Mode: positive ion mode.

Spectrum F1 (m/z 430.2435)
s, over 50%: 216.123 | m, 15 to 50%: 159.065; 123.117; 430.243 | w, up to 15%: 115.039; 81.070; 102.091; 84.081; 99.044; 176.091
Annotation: [M+H]+ of C21H35NO8, probably COC(=O)CCC(=O)OCCN1C(C)(C)CC(OC(=O)CCC(=O)OC)CC1(C)C. Likely class: Carboxylic acids and derivatives. (p = 0.78). It comes off at 3.1 min.
Chance of each structure for C21H35NO8 [M+H]+: COC(=O)CCC(=O)OCCN1C(C)(C)CC(OC(=O)CCC(=O)OC)CC1(C)C, p=78%; none of these, p=22%
Annotated peaks: 430.243 = C21H36NO8+ precursor; 216.123 = C10H18NO4+; 176.091 = C7H14NO4+; 159.065 = C7H11O4+ (piece *CCOC(=O)CCC(=O)OC); 123.117 = C9H15+; 115.039 = C5H7O3+ (piece *C(=O)CCC(=O)OC); 102.091 = C5H12NO+; 99.044 = C5H7O2+; 84.081 = C5H10N+ tetrahydropyridinium (piperidine type); 81.070 = C6H9+

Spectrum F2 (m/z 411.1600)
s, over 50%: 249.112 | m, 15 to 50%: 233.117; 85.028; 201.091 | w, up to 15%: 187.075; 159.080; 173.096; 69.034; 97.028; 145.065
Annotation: Tentative formulas, best first: C15H27N2O11+ (94% of fragment height). The first would be C15H26N2O11 as [M+H]+. Under C15H27N2O11+: peaks explained: 249.112 C14H17O4+, 233.117 C14H17O3+, 201.091 C13H13O2+, 187.075 C12H11O2+, 173.096 C12H13O+, 159.080 C11H11O+, 145.065 C10H9O+, 97.028 C5H5O2+, 85.028 C4H5O2+, 69.034 C4H5O+. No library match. It comes off at 2.8 min.

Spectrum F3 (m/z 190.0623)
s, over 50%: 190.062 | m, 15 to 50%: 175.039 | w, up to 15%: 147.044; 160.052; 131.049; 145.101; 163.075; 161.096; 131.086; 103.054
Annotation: Probably not a sample metabolite as such: calcium adduct ion, CaC5H14N2O3+. (p = 0.51). It comes off at 3.2 min.

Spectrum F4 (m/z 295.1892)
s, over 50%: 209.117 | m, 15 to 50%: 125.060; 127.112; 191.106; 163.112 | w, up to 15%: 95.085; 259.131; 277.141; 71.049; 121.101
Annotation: Likely formula C17H26O4 ([M+H]+, ion C17H27O4+). (p = 0.85). It comes off at 2.7 min.
Annotated peaks: 209.117 = C12H17O3+ loss of C5H10O; 191.106 = C12H15O2+; 163.112 = C11H15O+; 127.112 = C8H15O+; 125.060 = C7H9O2+; 95.085 = C7H11+; 71.049 = C4H7O+

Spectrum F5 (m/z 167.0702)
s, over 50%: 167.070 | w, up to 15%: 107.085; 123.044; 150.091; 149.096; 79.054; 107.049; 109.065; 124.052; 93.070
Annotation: Likely formula C9H10O3 ([M+H]+, ion C9H11O3+). (p = 0.81). It comes off at 3.2 min.
Annotated peaks: 167.070 = C9H11O3+ precursor; 124.052 = C7H8O2+•; 123.044 = C7H7O2+ loss of C2H4O; 109.065 = C7H9O+ loss of C2H2O2; 107.049 = C7H7O+ loss of C2H4O2; 93.070 = C7H9+ loss of C2H2O3; 79.054 = C6H7+ loss of C3H4O3

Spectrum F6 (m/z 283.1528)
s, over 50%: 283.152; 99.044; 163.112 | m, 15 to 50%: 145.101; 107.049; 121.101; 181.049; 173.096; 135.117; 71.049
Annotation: Tentative formulas, best first: C15H23O5+ (96% of fragment height). Under C15H23O5+: assigned ions: 181.049 C9H9O4+, 173.096 C12H13O+, 163.112 C11H15O+, 145.101 C11H13+, 135.117 C10H15+, 107.049 C7H7O+, 99.044 C5H7O2+, 71.049 C4H7O+. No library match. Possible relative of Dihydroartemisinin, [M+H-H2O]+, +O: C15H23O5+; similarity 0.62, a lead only. It comes off at 3.2 min.

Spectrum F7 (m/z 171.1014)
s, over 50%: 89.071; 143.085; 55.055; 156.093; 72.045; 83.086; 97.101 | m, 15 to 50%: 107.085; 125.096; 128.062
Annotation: Ion formula C9H15O3+; adduct and structure open. (p = 1.00). It comes off at 3.3 min.
Chance of each structure: Azelaic acid, O=C(O)CCCCCCCC(=O)O as [M+H-H2O]+, p=8%; 3,3-dimethyl-5-(2-oxopropyl)oxolan-2-one, CC(=O)CC1CC(C)(C)C(=O)O1 as [M+H]+, p=5%; 3-(2-methylpropyl)oxane-2,6-dione, CC(C)CC1CCC(=O)OC1=O as [M+H]+, p=4%; none of these, p=83%
Annotated peaks: 125.096 = C8H13O+ loss of CH2O2; 107.085 = C8H11+ loss of CH2O2 + H2O; 97.101 = C7H13+ loss of C2H2O3; 83.086 = C6H11+ loss of C3H4O3; 55.055 = C4H7+

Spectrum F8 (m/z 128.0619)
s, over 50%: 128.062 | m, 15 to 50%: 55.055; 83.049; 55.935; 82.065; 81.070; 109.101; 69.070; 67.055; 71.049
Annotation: Small ions: 67.055 C5H7+. No confident formula. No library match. It comes off at 2.8 min.

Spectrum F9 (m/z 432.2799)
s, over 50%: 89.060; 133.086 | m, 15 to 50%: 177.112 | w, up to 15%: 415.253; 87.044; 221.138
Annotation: [M+NH4]+ of C18H38O10, probably Nonaethylene glycol, OCCOCCOCCOCCOCCOCCOCCOCCOCCO. (p = 0.88). It comes off at 2.6 min.
Chance of each structure for C18H38O10 [M+NH4]+: Nonaethylene glycol, OCCOCCOCCOCCOCCOCCOCCOCCOCCO, p=88%; none of these, p=12%
Annotated peaks: 415.253 = C18H39O10+ loss of NH3; 177.112 = C8H17O4+ (piece *CCOCCOCCOCCO); 133.086 = C6H13O3+ (piece *CCOCCOCCO); 89.060 = C4H9O2+ (piece *CCOCCO); 87.044 = C4H7O2+

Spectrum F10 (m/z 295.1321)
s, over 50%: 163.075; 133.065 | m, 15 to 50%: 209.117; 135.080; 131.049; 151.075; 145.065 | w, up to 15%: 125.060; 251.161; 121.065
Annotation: Best ion formula, uncertain: C19H19O3+. (p = 0.56). It comes off at 3.1 min.
Annotated peaks: 163.075 = C10H11O2+; 151.075 = C9H11O2+; 145.065 = C10H9O+; 135.080 = C9H11O+; 133.065 = C9H9O+; 131.049 = C9H7O+; 125.060 = C7H9O2+; 121.065 = C8H9O+

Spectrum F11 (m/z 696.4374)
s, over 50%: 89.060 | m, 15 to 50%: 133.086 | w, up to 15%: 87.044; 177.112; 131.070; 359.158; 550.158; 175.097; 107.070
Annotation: [M+NH4]+ of C30H62O16; best candidate, uncertain: HO-PEG15-OH, OCCOCCOCCOCCOCCOCCOCCOCCOCCOCCOCCOCCOCCOCCOCCO. (p = 0.54). It comes off at 3.2 min.
Chance of each structure for C30H62O16 [M+NH4]+: HO-PEG15-OH, OCCOCCOCCOCCOCCOCCOCCOCCOCCOCCOCCOCCOCCOCCOCCO, p=54%; none of these, p=46%
Annotated peaks: 177.112 = C8H17O4+; 133.086 = C6H13O3+; 131.070 = C6H11O3+; 89.060 = C4H9O2+; 87.044 = C4H7O2+

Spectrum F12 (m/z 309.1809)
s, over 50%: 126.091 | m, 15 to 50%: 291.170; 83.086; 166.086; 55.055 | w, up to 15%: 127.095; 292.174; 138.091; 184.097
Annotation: Best ion formula, uncertain: C16H25N2O4+. Another ion of the same compound would help confirm this. (p = 0.63). It comes off at 3.3 min.
Annotated peaks: 291.170 = C16H23N2O3+ loss of H2O; 166.086 = C9H12NO2+; 126.091 = C7H12NO+; 83.086 = C6H11+; 55.055 = C4H7+

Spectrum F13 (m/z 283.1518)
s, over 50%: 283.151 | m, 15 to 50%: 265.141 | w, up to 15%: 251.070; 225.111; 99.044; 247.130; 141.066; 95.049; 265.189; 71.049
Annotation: Likely formula C13H24O5 ([M+Na]+, ion C13H24NaO5+). A better scan would help confirm this. (p = 0.74). It comes off at 2.6 min.
Annotated peaks: 283.151 = C13H24NaO5+ precursor; 265.141 = C13H22NaO4+ loss of H2O; 225.111 = C10H18NaO4+ loss of C3H6O; 99.044 = C5H7O2+; 95.049 = C6H7O+; 71.049 = C4H7O+

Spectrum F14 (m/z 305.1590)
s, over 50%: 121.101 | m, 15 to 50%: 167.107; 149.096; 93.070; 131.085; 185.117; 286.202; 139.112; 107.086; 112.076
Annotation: Small ions: 167.107 C10H15O2+, 139.112 C9H15O+, 112.076 C6H10NO+, 107.086 C8H11+, 93.070 C7H9+. No confident formula. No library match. It comes off at 2.7 min.

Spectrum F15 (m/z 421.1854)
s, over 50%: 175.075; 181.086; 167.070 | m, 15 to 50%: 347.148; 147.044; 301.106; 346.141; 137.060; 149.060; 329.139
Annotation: Likely formula C22H28O8 ([M+H]+, ion C22H29O8+). (p = 0.84). It comes off at 2.7 min.
Annotated peaks: 347.148 = C19H23O6+ loss of C3H6O2; 346.141 = C19H22O6+•; 329.139 = C19H21O5+ loss of C3H8O3; 301.106 = C17H17O5+; 181.086 = C10H13O3+; 175.075 = C11H11O2+; 167.070 = C9H11O3+; 149.060 = C9H9O2+; 147.044 = C9H7O2+; 137.060 = C8H9O2+

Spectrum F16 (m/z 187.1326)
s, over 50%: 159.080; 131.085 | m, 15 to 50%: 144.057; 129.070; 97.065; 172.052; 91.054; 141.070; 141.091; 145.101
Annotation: Losses from the precursor: C2H6O to 141.091. Small ions: 141.091 C8H13O2+, 97.065 C6H9O+. No confident formula. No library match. It comes off at 2.8 min.

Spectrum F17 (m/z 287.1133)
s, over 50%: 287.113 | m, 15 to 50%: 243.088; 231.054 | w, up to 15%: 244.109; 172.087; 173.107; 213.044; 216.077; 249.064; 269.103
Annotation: Ion formula C14H15N4O3+; adduct and structure open. Likely class: Pteridines and derivatives. (p = 0.99). It comes off at 2.7 min.
Annotated peaks: 287.113 = C14H15N4O3+ precursor; 269.103 = C14H13N4O2+ loss of H2O; 243.088 = C12H11N4O2+ loss of C2H4O; 216.077 = C11H10N3O2+ loss of C3H5NO; 173.107 = C11H13N2+; 172.087 = C10H10N3+

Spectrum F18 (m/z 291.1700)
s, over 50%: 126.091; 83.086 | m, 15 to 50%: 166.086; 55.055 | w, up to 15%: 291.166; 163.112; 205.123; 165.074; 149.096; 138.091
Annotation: Best ion formula, uncertain: C16H23N2O3+. (p = 0.68). It comes off at 3.1 min.
Annotated peaks: 205.123 = C13H17O2+ loss of C3H6N2O; 166.086 = C9H12NO2+; 163.112 = C11H15O+; 149.096 = C10H13O+; 138.091 = C8H12NO+; 126.091 = C7H12NO+; 83.086 = C6H11+; 55.055 = C4H7+

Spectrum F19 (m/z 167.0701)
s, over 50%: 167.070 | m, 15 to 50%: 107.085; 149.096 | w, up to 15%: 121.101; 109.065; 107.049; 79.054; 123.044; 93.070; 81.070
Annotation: Likely formula C9H10O3 ([M+H]+, ion C9H11O3+). (p = 0.82). It comes off at 2.7 min.
Annotated peaks: 167.070 = C9H11O3+ precursor; 123.044 = C7H7O2+ loss of C2H4O; 109.065 = C7H9O+ loss of C2H2O2; 107.049 = C7H7O+ loss of C2H4O2; 93.070 = C7H9+ loss of C2H2O3; 81.070 = C6H9+ loss of C3H2O3; 79.054 = C6H7+ loss of C3H4O3

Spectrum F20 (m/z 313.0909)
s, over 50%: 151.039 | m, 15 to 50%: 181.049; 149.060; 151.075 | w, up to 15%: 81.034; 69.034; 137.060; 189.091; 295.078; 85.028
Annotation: Ion formula C14H17O8+; adduct and structure open. A better scan would help confirm this. (p = 0.94). It comes off at 3.0 min.
Annotated peaks: 189.091 = C12H13O2+; 181.049 = C9H9O4+; 151.075 = C9H11O2+; 151.039 = C8H7O3+; 149.060 = C9H9O2+; 137.060 = C8H9O2+; 85.028 = C4H5O2+; 81.034 = C5H5O+; 69.034 = C4H5O+

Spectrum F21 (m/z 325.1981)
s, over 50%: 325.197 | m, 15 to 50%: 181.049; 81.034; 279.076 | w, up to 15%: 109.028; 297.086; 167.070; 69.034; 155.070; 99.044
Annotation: Small ions: 109.028 C6H5O2+, 99.044 C5H7O2+, 81.034 C5H5O+, 69.034 C4H5O+. No confident formula. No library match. It comes off at 3.0 min.

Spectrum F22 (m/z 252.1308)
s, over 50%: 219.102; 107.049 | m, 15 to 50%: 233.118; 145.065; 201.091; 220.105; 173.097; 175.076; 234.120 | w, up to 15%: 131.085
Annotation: No confident formula. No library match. It comes off at 2.8 min.

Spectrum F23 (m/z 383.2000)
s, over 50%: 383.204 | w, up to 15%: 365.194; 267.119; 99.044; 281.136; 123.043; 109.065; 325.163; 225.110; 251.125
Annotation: Small ions: 109.065 C7H9O+, 99.044 C5H7O2+. No confident formula. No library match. It comes off at 3.1 min.

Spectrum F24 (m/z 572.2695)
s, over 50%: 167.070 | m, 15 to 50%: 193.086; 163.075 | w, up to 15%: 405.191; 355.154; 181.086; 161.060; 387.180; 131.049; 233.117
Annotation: [M+NH4]+ of C27H38O12; a weak lead is Ssioriside, COc1cc(CC(CO)C(COC2OCC(O)C(O)C2O)Cc2cc(OC)c(O)c(OC)c2)cc(OC)c1O or something close to it. (p = 0.69). It comes off at 3.1 min.
Chance of each structure for C27H38O12 [M+NH4]+: Ssioriside, COc1cc(CC(CO)C(COC2OCC(O)C(O)C2O)Cc2cc(OC)c(O)c(OC)c2)cc(OC)c1O, p=69%; none of these, p=31%
Annotated peaks: 405.191 = C22H29O7+; 233.117 = C14H17O3+; 193.086 = C11H13O3+; 181.086 = C10H13O3+; 167.070 = C9H11O3+; 163.075 = C10H11O2+; 161.060 = C10H9O2+; 131.049 = C9H7O+

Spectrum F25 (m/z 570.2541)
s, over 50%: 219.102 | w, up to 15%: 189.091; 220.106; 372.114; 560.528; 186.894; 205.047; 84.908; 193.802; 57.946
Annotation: [M+NH4]+ of C27H36O12; a weak lead is 5'-Methoxyisolariciresinol 3alpha-O-beta-glucopyranoside, COc1cc2c(cc1O)C(c1cc(OC)c(O)c(OC)c1)C(COC1OC(CO)C(O)C(O)C1O)C(CO)C2 or something close to it. (p = 0.53). It comes off at 2.8 min.
Chance of each structure for C27H36O12 [M+NH4]+: 5'-Methoxyisolariciresinol 3alpha-O-beta-glucopyranoside, COc1cc2c(cc1O)C(c1cc(OC)c(O)c(OC)c1)C(COC1OC(CO)C(O)C(O)C1O)C(CO)C2, p=17%; Lyoniside, COc1cc(C2c3c(cc(OC)c(O)c3OC)CC(CO)C2COC2OCC(O)C(O)C2O)cc(OC)c1O, p=13%; none of these, p=70%
Annotated peaks: 219.102 = C13H15O3+; 189.091 = C12H13O2+

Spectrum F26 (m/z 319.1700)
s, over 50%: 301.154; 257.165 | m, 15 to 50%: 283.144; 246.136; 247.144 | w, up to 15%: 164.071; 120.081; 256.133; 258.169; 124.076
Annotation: Small ions: 124.076 C7H10NO+, 120.081 C8H10N+. No confident formula. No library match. It comes off at 3.1 min.

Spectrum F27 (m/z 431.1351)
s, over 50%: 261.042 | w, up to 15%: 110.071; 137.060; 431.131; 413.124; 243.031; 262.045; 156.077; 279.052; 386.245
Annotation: Small ions: 156.077 C6H10N3O2+, 110.071 C5H8N3+. Tentative formulas, best first: C18H24N4NaO5S+ (95% of fragment height). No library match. It comes off at 3.3 min.

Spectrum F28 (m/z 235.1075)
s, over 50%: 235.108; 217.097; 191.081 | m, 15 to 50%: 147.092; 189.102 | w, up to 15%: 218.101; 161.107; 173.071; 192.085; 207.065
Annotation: [M+H]+ of C12H14N2O3; best candidate, uncertain: 4-(2-hydroxyethyl)-6,7-dimethyl-1H-quinoxaline-2,3-dione, Cc1cc2[nH]c(=O)c(=O)n(CCO)c2cc1C. (p = 0.56). It comes off at 2.9 min.
Chance of each structure for C12H14N2O3 [M+H]+: 4-(2-hydroxyethyl)-6,7-dimethyl-1H-quinoxaline-2,3-dione, Cc1cc2[nH]c(=O)c(=O)n(CCO)c2cc1C, p=56%; none of these, p=44%
Annotated peaks: 235.108 = C12H15N2O3+ precursor; 217.097 = C12H13N2O2+ loss of H2O; 191.081 = C10H11N2O2+ loss of C2H4O; 189.102 = C11H13N2O+ loss of CH2O2; 173.071 = C10H9N2O+ loss of C2H6O2; 161.107 = C10H13N2+ loss of C2H2O3; 147.092 = C9H11N2+ loss of C3H4O3

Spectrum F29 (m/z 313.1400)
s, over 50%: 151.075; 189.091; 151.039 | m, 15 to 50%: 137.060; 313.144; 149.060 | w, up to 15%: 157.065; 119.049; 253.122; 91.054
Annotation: Small ions: 91.054 C7H7+. No confident formula. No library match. It comes off at 2.8 min.

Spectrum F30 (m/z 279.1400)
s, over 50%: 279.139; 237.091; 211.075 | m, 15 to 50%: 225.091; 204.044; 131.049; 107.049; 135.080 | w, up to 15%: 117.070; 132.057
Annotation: Small ions: 135.080 C9H11O+, 117.070 C9H9+, 107.049 C7H7O+. No confident formula. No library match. It comes off at 2.8 min.

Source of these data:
Source: Homo sapiens
Acquired on: Q Exactive
This injection: treatment: sleep restriction/sleep loss; material: stool; time: visit 2; method: C18 reverse phase, positive mode, Q Exactive; extract: ethanol-water (9:1)
Dataset: ONR Primary - Stool
